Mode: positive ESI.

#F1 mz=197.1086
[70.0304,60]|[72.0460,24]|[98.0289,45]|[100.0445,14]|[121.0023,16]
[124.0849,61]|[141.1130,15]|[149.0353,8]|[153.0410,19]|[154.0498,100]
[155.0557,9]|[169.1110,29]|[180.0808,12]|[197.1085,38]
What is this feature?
Precursor loses NH3 to 180.0808. Formula: undetermined. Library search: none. Retention 4.6 min.

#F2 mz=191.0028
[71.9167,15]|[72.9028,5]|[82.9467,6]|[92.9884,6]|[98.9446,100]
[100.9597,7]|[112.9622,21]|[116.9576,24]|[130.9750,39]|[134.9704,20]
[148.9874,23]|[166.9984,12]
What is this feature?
Likely inorganic or metal-containing ion. Retention 2.1 min.

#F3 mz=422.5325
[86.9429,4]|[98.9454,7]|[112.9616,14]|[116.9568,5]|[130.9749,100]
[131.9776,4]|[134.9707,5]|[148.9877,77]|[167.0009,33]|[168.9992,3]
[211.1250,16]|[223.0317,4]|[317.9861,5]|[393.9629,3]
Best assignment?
Likely inorganic or metal-containing ion. Retention 1.9 min.

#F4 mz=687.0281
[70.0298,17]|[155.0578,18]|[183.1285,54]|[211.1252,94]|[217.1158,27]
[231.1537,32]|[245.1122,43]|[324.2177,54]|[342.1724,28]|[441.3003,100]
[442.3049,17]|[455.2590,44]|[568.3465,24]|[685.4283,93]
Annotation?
Formula: undetermined. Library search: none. Retention 3.5 min.

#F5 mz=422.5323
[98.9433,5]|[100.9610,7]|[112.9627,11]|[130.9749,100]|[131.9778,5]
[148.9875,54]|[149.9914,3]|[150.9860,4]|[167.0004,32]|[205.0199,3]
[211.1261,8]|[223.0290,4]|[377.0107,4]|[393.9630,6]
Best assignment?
Likely inorganic or metal-containing ion. Retention 3.7 min.

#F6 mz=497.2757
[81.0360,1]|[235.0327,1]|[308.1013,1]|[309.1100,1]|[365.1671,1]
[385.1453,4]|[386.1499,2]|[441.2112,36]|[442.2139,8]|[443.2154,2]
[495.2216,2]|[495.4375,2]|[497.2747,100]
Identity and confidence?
Tentative composition C26H34N8NaO+. This scan alone may not settle the call. Retention 5.7 min.
Peaks:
  441.2112 C22H26N8NaO+ (loss of C4H8)
  497.2747 precursor

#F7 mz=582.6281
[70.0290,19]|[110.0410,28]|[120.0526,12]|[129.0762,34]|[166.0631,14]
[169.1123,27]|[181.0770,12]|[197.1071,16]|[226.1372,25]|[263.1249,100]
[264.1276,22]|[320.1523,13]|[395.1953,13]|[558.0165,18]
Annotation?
Low-mass fragments fit 70.0290 C3H4NO+. Formula: undetermined. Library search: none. Retention 3.4 min.

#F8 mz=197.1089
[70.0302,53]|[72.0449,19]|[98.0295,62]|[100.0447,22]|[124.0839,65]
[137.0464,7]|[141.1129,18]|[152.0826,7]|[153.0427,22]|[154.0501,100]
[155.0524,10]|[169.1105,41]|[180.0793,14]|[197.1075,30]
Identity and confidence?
Formula: undetermined. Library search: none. Retention 5.2 min.

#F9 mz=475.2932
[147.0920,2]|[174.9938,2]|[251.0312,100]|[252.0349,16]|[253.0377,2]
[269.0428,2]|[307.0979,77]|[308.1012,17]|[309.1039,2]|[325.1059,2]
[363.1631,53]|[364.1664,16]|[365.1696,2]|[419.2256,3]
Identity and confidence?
Tentative composition C26H35N8O+. This ion alone may not settle the call. Much of the strong signal is not assigned to this ion. Retention 5.7 min.

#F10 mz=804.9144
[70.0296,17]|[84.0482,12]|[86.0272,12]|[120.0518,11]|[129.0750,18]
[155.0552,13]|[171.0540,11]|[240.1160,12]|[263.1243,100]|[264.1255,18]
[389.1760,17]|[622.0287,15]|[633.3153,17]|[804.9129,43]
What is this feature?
Formula: undetermined. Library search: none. Retention 3.2 min.

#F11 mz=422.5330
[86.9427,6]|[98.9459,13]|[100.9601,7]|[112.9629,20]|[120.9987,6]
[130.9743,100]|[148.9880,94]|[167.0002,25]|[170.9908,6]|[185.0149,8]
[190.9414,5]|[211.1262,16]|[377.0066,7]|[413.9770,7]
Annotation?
Likely inorganic or metal-containing ion. Retention 4.9 min.

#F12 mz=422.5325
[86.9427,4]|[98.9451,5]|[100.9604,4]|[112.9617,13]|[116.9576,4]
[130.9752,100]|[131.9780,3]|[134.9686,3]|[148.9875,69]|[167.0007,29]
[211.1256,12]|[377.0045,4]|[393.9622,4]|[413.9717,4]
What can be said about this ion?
Likely inorganic or metal-containing ion. Retention 2.6 min.

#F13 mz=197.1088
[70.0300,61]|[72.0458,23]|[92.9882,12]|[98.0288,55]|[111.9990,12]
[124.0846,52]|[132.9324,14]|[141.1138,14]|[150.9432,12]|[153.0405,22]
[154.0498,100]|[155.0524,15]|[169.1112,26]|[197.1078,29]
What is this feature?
Formula: undetermined. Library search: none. Retention 3.3 min.

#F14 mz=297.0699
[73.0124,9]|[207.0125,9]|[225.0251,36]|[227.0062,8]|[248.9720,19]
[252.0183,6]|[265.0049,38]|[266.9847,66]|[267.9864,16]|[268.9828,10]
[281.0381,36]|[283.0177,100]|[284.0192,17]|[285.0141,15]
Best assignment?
Likely metal adduct ion. Retention 5.8 min.

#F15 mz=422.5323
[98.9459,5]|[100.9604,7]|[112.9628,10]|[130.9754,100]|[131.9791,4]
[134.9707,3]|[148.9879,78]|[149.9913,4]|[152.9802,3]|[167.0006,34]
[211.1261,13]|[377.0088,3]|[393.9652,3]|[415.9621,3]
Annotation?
Likely inorganic or metal-containing ion. Retention 1.3 min.

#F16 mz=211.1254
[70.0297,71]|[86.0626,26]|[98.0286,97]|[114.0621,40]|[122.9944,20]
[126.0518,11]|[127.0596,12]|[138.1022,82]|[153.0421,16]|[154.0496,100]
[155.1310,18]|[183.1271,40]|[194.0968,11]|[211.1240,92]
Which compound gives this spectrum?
Formula: undetermined. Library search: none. Retention 3.2 min.

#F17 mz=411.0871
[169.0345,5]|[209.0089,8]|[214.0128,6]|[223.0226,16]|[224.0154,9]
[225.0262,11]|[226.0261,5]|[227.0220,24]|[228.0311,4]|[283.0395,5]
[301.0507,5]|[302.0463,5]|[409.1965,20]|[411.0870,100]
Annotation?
Likely inorganic or metal-containing ion. This scan alone may not settle the call. Retention 5.3 min.

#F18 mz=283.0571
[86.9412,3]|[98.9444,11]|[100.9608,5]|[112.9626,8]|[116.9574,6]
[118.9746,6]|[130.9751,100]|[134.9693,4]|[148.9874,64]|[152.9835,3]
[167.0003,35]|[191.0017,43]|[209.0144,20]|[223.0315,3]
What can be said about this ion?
Likely inorganic or metal-containing ion. Retention 1.8 min.

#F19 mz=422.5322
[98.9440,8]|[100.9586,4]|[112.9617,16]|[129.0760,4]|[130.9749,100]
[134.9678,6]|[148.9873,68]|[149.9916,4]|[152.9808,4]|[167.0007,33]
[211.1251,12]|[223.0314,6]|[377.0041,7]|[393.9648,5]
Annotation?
Likely inorganic or metal-containing ion. Retention 3.1 min.

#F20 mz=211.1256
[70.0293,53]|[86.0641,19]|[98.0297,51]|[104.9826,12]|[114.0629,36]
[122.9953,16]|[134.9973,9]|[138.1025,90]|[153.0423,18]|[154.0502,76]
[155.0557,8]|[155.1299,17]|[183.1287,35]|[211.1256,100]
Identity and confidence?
Formula: undetermined. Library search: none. Retention 1.3 min.

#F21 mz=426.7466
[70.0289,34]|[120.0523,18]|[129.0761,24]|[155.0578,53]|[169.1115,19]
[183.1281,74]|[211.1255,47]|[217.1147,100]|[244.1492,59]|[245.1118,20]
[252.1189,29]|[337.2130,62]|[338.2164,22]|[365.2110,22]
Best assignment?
Low-mass fragments fit 70.0289 C3H4NO+. Formula: undetermined. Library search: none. Retention 2.8 min.

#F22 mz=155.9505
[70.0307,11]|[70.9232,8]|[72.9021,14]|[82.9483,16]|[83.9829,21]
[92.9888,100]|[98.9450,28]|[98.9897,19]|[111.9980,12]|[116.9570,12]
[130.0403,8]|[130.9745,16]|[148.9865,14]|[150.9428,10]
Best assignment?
Likely inorganic or metal-containing ion. Retention 1.6 min.

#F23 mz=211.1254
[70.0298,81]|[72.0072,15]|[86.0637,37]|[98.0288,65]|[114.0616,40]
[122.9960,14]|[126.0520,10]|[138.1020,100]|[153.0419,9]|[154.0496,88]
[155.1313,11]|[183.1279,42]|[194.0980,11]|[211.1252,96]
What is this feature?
Precursor loses NH3 to 194.0980. Formula: undetermined. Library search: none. Retention 3.7 min.

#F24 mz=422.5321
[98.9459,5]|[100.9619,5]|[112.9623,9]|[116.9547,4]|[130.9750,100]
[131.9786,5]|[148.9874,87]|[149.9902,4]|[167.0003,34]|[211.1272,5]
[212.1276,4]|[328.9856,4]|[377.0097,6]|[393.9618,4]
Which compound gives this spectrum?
Likely inorganic or metal-containing ion. Retention 4.3 min.

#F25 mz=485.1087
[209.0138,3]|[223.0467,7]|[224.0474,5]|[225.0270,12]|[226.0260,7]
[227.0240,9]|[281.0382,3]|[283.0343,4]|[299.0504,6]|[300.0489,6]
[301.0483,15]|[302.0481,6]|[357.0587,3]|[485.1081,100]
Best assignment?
Likely siloxane background ion. This scan alone may not settle the call. Retention 5.8 min.

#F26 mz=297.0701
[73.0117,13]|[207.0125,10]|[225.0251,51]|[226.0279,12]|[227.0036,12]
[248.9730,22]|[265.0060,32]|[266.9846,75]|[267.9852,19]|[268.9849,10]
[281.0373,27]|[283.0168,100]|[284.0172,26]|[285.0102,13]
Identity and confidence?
Likely metal adduct ion. Retention 5.3 min.

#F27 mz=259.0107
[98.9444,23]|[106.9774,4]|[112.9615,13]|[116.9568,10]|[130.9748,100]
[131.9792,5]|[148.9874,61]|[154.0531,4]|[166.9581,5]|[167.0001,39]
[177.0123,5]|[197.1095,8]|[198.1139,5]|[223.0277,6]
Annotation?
Likely inorganic or metal-containing ion. This scan alone may not settle the call. Retention 4.2 min.

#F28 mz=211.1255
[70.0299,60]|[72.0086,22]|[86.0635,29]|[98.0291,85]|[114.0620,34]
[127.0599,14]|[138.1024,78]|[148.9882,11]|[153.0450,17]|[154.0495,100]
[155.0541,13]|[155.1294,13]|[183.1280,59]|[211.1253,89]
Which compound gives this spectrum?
Formula: undetermined. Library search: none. Retention 4.3 min.

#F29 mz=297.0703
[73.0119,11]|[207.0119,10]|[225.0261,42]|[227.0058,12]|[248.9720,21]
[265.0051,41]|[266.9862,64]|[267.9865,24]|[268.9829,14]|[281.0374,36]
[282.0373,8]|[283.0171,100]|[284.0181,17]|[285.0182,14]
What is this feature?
Likely metal adduct ion. Retention 4.8 min.

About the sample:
Acquired on: impact HD
Run type: pooled QC
Data set: Human Skin Microbiome Isolates
